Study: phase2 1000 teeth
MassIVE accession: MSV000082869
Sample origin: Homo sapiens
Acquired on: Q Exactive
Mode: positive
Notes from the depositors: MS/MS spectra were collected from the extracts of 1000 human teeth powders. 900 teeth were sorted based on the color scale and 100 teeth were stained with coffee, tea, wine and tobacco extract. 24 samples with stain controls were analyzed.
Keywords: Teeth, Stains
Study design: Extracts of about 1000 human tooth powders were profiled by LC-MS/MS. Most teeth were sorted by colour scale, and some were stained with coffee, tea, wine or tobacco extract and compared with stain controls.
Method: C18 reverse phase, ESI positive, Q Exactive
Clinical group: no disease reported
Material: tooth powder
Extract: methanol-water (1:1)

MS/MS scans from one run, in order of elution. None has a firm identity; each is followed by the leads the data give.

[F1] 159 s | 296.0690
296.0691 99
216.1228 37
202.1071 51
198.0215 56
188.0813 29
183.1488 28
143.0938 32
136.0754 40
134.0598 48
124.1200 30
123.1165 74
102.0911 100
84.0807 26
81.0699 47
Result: Fragment formulas: 198.0215 C8H8NO3S+, 136.0754 C8H10NO+, 134.0598 C8H8NO+, 81.0699 C6H9+. Composition C12H14N3O4S+; not identified further.

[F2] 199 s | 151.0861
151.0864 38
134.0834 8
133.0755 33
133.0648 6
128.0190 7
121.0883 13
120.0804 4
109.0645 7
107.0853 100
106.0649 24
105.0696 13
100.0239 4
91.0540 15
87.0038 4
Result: Losses from the precursor: H2O to 133.0755, CH3NO to 106.0649. Assigned ions: 133.0755 C8H9N2+, 109.0645 C7H9O+, 106.0649 C7H8N+, 91.0540 C7H7+. Likely formula C8H10N2O ([M+H]+, ion C8H11N2O+).

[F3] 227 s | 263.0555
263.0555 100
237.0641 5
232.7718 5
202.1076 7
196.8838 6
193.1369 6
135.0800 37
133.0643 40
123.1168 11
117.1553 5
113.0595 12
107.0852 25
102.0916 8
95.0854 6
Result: By mass alone: 102.0916 C5H12NO+.

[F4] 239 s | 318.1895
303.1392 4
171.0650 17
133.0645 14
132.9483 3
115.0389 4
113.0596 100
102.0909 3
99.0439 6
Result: Ion formula probably C15H28NO6+. Confidence 0.85.

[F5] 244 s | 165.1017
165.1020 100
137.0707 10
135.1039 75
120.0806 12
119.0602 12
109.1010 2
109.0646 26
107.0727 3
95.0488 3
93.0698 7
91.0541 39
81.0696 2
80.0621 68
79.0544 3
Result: Losses from the precursor: C2H4 to 137.0707, CH3NO to 120.0806, C2H6O to 119.0602. Fragments: 119.0602 C7H7N2+, 109.0646 C7H9O+, 91.0541 C7H7+. Composition C9H13N2O+; not identified further. Likely class: Benzene and substituted derivatives. Confidence 1.00.

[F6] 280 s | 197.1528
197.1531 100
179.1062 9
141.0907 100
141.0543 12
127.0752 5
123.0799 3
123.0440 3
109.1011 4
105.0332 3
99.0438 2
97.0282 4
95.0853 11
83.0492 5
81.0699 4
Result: Losses from the precursor: C4H8 to 141.0907. Main product ions: 141.0907 C8H13O2+, 95.0853 C7H11+. Likely formula C12H20O2 ([M+H]+, ion C12H21O2+). Confidence 0.89.

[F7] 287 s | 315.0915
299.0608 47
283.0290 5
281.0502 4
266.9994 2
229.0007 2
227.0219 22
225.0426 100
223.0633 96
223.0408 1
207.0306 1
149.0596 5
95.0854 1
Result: Reads as siloxane background ion. Confidence 0.95.

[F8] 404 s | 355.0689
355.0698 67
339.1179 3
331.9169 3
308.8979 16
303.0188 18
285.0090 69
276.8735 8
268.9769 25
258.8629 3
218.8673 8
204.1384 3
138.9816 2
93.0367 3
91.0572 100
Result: Reads as siloxane background ion. Confidence 0.95.
